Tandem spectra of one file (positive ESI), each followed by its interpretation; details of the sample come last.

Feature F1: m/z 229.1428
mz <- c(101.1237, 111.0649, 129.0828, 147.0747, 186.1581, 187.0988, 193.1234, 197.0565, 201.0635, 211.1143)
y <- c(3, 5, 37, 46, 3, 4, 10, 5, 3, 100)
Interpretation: Best ion formula, uncertain: C12H21O4+. A better scan would help confirm this. Much of the strong signal is not assigned to this ion. Retention 548 s.

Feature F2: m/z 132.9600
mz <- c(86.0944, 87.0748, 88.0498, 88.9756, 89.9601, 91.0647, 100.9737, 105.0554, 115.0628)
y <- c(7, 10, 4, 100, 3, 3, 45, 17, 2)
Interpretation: Reads as inorganic or metal-containing ion. A better scan would help confirm this. Estimated probability 0.78. Retention 573 s.

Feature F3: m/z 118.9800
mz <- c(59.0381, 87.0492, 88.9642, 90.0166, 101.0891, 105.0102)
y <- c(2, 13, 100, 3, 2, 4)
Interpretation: Reads as inorganic or metal-containing ion. A better scan would help confirm this. Estimated probability 0.78. Retention 576 s.

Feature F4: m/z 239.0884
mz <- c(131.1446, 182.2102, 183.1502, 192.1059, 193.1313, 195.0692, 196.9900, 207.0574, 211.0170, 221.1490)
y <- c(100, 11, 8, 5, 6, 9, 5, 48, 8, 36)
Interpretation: Reads as siloxane background ion. A better scan would help confirm this. Estimated probability 0.83. Retention 603 s.

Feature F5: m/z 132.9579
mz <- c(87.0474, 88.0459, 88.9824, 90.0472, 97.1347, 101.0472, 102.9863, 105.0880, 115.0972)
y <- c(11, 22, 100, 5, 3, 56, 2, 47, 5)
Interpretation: Reads as inorganic or metal-containing ion. A better scan would help confirm this. Estimated probability 0.70. Retention 603 s.

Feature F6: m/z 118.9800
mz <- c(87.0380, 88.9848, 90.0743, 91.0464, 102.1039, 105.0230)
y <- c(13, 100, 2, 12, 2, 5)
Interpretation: Reads as inorganic or metal-containing ion. A better scan would help confirm this. Estimated probability 0.78. Retention 617 s.

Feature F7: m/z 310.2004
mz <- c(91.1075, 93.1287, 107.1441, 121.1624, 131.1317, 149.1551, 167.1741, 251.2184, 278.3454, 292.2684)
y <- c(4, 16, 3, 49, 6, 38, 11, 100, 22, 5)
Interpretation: Ion formula C15H29NNaO4+; adduct and structure open. This ion alone may not settle the call. Much of the strong signal is not assigned to this ion. Retention 625 s.

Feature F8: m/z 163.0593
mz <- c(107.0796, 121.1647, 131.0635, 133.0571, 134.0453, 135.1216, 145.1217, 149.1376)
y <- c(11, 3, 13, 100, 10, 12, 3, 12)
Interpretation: Best ion formula, uncertain: C6H11O5+. A better scan would help confirm this. Much of the strong signal is not assigned to this ion. Retention 636 s.

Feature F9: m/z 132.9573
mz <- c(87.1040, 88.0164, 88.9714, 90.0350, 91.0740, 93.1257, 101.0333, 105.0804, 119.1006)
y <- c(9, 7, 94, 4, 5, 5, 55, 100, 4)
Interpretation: Reads as inorganic or metal-containing ion. A better scan would help confirm this. Estimated probability 0.70. Retention 641 s.

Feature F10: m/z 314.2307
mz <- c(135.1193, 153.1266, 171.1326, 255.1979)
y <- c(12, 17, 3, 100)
ann <- c(NA, "C10H17O+", NA, "C15H27O3+ (loss of C2H5NO)")
Interpretation: Best ion formula, uncertain: C17H32NO4+. A better scan would help confirm this. Estimated probability 0.62. Retention 644 s.

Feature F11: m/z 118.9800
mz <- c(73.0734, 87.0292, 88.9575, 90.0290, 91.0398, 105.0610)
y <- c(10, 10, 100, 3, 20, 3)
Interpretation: Reads as inorganic or metal-containing ion. A better scan would help confirm this. Estimated probability 0.78. Retention 657 s.

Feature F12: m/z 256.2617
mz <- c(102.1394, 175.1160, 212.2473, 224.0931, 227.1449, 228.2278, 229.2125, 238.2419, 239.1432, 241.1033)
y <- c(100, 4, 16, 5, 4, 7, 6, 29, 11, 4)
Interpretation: Best ion formula, uncertain: C16H34NO+. A better scan would help confirm this. Much of the strong signal is not assigned to this ion. Retention 664 s.

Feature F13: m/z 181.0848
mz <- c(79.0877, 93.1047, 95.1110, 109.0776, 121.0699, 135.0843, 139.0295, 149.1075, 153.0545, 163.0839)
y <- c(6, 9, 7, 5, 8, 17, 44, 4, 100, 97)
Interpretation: Best ion formula, uncertain: C10H13O3+. A better scan would help confirm this. Much of the strong signal is not assigned to this ion. Retention 672 s.

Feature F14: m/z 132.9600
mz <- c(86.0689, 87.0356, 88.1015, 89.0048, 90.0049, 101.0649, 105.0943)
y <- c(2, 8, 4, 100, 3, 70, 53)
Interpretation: Reads as inorganic or metal-containing ion. A better scan would help confirm this. Estimated probability 0.78. Retention 677 s.

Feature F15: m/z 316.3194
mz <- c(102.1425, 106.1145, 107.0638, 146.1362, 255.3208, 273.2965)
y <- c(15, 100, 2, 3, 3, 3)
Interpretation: Best ion formula, uncertain: C19H42NO2+. A better scan would help confirm this. Much of the strong signal is not assigned to this ion. Retention 679 s.

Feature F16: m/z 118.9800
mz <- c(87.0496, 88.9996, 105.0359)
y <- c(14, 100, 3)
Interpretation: Reads as inorganic or metal-containing ion. A better scan would help confirm this. Estimated probability 0.78. Retention 684 s.

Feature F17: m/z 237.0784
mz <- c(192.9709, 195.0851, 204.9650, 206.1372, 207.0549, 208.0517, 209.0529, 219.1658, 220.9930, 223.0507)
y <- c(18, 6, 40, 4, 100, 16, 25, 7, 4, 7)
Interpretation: Reads as siloxane background ion. A better scan would help confirm this. Estimated probability 0.93. Retention 684 s.

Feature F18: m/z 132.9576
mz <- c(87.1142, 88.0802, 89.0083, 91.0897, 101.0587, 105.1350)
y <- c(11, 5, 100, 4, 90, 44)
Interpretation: Reads as inorganic or metal-containing ion. A better scan would help confirm this. Estimated probability 0.77. Retention 687 s.

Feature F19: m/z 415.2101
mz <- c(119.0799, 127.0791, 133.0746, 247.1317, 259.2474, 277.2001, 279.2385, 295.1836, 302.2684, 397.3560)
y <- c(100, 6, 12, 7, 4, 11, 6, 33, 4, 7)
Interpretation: Best ion formula, uncertain: C24H31O6+. A better scan would help confirm this. Much of the strong signal is not assigned to this ion. Retention 689 s.

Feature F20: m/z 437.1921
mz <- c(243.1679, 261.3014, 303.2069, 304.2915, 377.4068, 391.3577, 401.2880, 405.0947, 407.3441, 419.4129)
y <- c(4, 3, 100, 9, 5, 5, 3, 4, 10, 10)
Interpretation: Best ion formula, uncertain: C24H30NaO6+. This ion alone may not settle the call. Estimated probability 0.78. Retention 689 s.

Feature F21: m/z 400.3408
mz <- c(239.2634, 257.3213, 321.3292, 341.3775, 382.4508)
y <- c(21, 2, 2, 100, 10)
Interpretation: Best ion formula, uncertain: C23H46NO4+. A better scan would help confirm this. Much of the strong signal is not assigned to this ion. Retention 690 s.

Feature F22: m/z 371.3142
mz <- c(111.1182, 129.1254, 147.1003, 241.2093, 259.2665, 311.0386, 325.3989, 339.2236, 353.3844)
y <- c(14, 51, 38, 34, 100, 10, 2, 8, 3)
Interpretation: Best ion formula, uncertain: C22H43O4+. A better scan would help confirm this. Much of the strong signal is not assigned to this ion. Retention 695 s.

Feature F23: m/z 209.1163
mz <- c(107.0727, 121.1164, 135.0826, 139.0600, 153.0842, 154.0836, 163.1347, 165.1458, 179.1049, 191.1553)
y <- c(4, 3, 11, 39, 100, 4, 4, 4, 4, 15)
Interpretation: Ion formula C12H17O3+; adduct and structure open. A better scan would help confirm this. Much of the strong signal is not assigned to this ion. Retention 697 s.

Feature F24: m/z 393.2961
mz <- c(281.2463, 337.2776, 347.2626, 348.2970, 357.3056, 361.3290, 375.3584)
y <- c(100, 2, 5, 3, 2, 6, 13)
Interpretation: Best ion formula, uncertain: C22H42NaO4+. This ion alone may not settle the call. Estimated probability 0.73. Retention 704 s.

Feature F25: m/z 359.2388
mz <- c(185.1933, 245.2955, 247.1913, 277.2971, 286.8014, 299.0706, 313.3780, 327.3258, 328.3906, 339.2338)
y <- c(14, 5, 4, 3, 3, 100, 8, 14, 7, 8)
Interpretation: Reads as siloxane background ion. A better scan would help confirm this. Estimated probability 0.93. Retention 710 s.

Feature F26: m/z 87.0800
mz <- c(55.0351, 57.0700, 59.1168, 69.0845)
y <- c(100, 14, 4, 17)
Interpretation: Best ion formula, uncertain: C5H11O+. A better scan would help confirm this. Much of the strong signal is not assigned to this ion. Retention 712 s.

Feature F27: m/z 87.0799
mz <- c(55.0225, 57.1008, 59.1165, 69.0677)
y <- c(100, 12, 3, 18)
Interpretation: Ion formula C5H11O+; adduct and structure open. A better scan would help confirm this. Much of the strong signal is not assigned to this ion. Retention 713 s.

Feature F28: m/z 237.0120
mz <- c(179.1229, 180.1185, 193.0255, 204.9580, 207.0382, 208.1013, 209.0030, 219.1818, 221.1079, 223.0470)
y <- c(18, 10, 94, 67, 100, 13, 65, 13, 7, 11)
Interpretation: Reads as inorganic or metal-containing ion. A better scan would help confirm this. Estimated probability 0.78. Retention 713 s.

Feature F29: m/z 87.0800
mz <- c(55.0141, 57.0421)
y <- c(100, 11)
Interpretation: Ion formula C5H11O+; adduct and structure open. A better scan would help confirm this. Much of the strong signal is not assigned to this ion. Retention 713 s.

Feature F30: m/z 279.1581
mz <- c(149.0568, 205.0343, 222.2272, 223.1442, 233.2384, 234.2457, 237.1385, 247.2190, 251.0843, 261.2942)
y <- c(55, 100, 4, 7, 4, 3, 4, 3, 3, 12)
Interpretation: Best ion formula, uncertain: C16H23O4+. A better scan would help confirm this. Much of the strong signal is not assigned to this ion. Retention 714 s.

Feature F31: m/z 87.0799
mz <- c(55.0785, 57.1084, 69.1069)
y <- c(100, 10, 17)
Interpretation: Best ion formula, uncertain: C5H11O+. A better scan would help confirm this. Much of the strong signal is not assigned to this ion. Retention 716 s.

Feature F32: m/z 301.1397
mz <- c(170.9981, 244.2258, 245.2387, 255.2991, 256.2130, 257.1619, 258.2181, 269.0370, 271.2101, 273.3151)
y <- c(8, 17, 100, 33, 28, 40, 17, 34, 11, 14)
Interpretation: Best ion formula, uncertain: C16H22NaO4+. This ion alone may not settle the call. Much of the strong signal is not assigned to this ion. Retention 716 s.

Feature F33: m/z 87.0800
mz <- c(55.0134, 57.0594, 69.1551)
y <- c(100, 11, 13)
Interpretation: Best ion formula, uncertain: C5H11O+. A better scan would help confirm this. Much of the strong signal is not assigned to this ion. Retention 718 s.

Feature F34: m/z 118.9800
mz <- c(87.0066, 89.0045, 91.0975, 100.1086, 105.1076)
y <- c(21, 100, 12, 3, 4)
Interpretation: Reads as inorganic or metal-containing ion. A better scan would help confirm this. Estimated probability 0.78. Retention 719 s.

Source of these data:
Species: Homo sapiens
Instrument: LTQ Orbitrap Velos (Thermo Scientific)
Preparation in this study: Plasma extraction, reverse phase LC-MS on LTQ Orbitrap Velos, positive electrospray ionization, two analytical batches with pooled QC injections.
This injection: material: maternal plasma
Project: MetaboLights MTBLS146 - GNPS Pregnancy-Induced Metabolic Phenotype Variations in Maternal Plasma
Keywords: Homo sapiens
